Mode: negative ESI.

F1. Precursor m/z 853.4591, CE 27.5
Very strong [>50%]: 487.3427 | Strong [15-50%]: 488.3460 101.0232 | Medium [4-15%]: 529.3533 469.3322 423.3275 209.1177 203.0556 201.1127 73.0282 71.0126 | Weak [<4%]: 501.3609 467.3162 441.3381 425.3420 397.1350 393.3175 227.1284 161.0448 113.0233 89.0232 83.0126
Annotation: Main product ions: 529.3533 C32H49O6-, 487.3427 C30H47O5-, 209.1177 C12H17O3-. Likely formula C44H70O16 ([M-H]-, ion C44H69O16-). Confidence 0.77.

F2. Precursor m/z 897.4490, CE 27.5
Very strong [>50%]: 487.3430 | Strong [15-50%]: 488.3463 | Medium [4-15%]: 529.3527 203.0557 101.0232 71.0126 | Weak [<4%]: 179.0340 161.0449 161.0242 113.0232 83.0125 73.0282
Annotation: Fragments: 529.3527 C32H49O6-, 487.3430 C30H47O5-, 203.0557 C8H11O6-. Likely formula C45H70O18 ([M-H]-, ion C45H69O18-). Confidence 0.89.

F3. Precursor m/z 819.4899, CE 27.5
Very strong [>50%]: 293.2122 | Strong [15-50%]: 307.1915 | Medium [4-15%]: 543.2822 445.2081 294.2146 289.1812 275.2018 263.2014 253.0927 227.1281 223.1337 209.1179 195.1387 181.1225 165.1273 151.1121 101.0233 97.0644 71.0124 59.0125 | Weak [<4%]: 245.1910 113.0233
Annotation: Best ion formula, uncertain: C45H71O13-. Confidence 0.63.

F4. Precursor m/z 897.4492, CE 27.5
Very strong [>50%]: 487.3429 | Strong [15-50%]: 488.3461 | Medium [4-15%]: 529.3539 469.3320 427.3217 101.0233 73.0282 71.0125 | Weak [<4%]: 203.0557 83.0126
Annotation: Assigned ions: 529.3539 C32H49O6-, 487.3429 C30H47O5-, 469.3320 C30H45O4-. Likely formula C45H70O18 ([M-H]-, ion C45H69O18-). Confidence 0.89.

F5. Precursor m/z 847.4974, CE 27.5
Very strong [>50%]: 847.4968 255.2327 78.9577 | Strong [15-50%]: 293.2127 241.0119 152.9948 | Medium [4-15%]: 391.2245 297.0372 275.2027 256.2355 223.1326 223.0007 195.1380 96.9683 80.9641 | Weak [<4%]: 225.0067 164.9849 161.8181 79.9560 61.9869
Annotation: Assigned ions: 293.2127 C18H29O3-, 255.2327 C16H31O2-, 241.0119 C6H10O8P-, 223.0007 C6H8O7P-. Composition C43H76O14P-; not identified further.

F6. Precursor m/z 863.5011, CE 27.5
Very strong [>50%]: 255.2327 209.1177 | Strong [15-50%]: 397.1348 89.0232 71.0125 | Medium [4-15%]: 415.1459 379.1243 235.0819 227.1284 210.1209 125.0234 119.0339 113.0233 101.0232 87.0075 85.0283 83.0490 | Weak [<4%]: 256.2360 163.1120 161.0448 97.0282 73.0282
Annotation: Main product ions: 397.1348 C15H25O12-, 255.2327 C16H31O2-, 227.1284 C12H19O4-, 209.1177 C12H17O3-. Best ion formula, uncertain: C43H75O17-. Confidence 0.62.

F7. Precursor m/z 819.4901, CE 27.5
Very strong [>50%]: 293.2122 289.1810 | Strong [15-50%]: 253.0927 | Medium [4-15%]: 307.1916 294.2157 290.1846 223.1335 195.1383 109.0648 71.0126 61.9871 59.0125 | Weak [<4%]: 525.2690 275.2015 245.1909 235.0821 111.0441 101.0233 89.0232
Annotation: Fragment formulas: 293.2122 C18H29O3-, 289.1810 C18H25O3-, 253.0927 C9H17O8-. Best ion formula, uncertain: C45H71O13-. Confidence 0.58.

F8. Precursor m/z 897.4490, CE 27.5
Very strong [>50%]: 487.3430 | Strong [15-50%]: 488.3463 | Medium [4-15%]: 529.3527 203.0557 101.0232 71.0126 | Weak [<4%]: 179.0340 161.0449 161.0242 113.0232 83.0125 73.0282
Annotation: Fragment formulas: 529.3527 C32H49O6-, 487.3430 C30H47O5-, 203.0557 C8H11O6-. Likely formula C45H70O18 ([M-H]-, ion C45H69O18-). Confidence 0.89.

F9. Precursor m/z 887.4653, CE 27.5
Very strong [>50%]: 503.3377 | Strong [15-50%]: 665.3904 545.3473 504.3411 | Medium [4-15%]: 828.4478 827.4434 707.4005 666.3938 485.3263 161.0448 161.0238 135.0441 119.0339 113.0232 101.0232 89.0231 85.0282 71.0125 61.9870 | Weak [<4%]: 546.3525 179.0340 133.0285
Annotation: Fragment formulas: 827.4434 C42H67O16-, 665.3904 C36H57O11-, 545.3473 C32H49O7-, 503.3377 C30H47O6-. [M+CH3COO]- of C42H68O16; a weak lead is CC1(C)CCC2(C(=O)OC3OC(CO)C(O)C(O)C3OC3OC(CO)C(O)C(O)C3O)CCC3(C)C(=CCC4C5(C)CC(O)C(O)C(C)(CO)C5CCC43C)C2C1O or something close to it. Confidence 0.50.
Ranked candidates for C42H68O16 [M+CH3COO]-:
  CC1(C)CCC2(C(=O)OC3OC(CO)C(O)C(O)C3OC3OC(CO)C(O)C(O)C3O)CCC3(C)C(=CCC4C5(C)CC(O)C(O)C(C)(CO)C5CCC43C)C2C1O, p=22%
  not listed, p=78%

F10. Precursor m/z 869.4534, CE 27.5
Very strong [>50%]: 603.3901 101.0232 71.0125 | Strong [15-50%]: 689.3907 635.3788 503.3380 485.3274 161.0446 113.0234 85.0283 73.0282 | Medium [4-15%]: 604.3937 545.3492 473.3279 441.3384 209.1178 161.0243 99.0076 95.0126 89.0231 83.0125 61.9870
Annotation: Fragments: 635.3788 C35H55O10-, 603.3901 C35H55O8-, 503.3380 C30H47O6-, 485.3274 C30H45O5-. Likely formula C44H70O17 ([M-H]-, ion C44H69O17-).

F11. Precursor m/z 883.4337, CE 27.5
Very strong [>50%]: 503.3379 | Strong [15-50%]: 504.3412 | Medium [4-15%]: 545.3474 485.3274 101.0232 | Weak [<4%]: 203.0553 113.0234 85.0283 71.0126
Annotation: Best ion formula, uncertain: C44H67O18-. Confidence 0.51.

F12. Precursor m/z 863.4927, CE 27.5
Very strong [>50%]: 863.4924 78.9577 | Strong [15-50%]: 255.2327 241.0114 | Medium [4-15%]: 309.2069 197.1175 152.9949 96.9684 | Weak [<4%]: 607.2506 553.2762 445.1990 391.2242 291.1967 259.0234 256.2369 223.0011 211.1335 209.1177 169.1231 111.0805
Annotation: Assigned ions: 309.2069 C18H29O4-, 255.2327 C16H31O2-, 241.0114 C6H10O8P-, 223.0011 C6H8O7P-, 211.1335 C12H19O3-, 197.1175 C11H17O3-. Best ion formula, uncertain: C43H76O15P-.

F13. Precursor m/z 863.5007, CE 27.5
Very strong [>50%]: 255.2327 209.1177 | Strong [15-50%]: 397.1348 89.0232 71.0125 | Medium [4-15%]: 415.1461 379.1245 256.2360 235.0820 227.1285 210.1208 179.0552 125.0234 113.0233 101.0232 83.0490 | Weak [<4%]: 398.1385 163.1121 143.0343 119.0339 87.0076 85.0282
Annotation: Main product ions: 397.1348 C15H25O12-, 255.2327 C16H31O2-, 209.1177 C12H17O3-. Best ion formula, uncertain: C43H75O17-. Confidence 0.62.

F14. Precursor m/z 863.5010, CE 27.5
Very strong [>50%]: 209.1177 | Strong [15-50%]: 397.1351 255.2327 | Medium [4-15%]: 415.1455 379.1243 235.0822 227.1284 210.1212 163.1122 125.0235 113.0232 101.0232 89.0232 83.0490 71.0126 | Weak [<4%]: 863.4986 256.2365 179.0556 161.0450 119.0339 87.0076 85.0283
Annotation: Fragment formulas: 397.1351 C15H25O12-, 255.2327 C16H31O2-, 227.1284 C12H19O4-, 209.1177 C12H17O3-. Best ion formula, uncertain: C43H75O17-. Confidence 0.62.

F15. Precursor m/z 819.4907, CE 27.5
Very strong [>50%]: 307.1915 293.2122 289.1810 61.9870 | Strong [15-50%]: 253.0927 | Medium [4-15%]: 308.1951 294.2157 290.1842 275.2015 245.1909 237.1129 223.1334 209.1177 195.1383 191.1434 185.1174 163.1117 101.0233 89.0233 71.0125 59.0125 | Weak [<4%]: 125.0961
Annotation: Assigned ions: 307.1915 C18H27O4-, 293.2122 C18H29O3-, 289.1810 C18H25O3-, 253.0927 C9H17O8-. Best ion formula, uncertain: C45H71O13-. Confidence 0.58.

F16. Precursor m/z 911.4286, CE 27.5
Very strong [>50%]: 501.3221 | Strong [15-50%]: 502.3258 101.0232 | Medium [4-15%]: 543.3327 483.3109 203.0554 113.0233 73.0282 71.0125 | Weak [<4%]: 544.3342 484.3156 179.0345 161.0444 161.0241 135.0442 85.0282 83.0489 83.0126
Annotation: Fragments: 543.3327 C32H47O7-, 501.3221 C30H45O6-, 483.3109 C30H43O5-. Best ion formula, uncertain: C45H67O19-. Confidence 0.58.

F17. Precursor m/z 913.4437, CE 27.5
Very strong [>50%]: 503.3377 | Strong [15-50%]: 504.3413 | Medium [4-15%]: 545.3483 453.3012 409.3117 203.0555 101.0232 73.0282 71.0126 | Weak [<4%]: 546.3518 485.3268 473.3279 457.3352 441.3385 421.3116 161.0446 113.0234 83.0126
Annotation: Peaks explained: 545.3483 C32H49O7-, 503.3377 C30H47O6-. Likely formula C45H70O19 ([M-H]-, ion C45H69O19-). Confidence 0.86.

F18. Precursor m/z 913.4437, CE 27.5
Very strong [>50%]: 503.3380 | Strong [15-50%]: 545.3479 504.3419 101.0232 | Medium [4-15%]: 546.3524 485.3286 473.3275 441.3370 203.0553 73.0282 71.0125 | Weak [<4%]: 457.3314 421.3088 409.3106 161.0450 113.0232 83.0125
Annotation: Fragments: 545.3479 C32H49O7-, 503.3380 C30H47O6-. Likely formula C45H70O19 ([M-H]-, ion C45H69O19-). Confidence 0.87.

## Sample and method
Species named by the depositors: Catalpa ovata
Acquired on: Q Exactive
Data set: Reference metabolome of Catalpa ovata, several tissues, redundant spectra removed
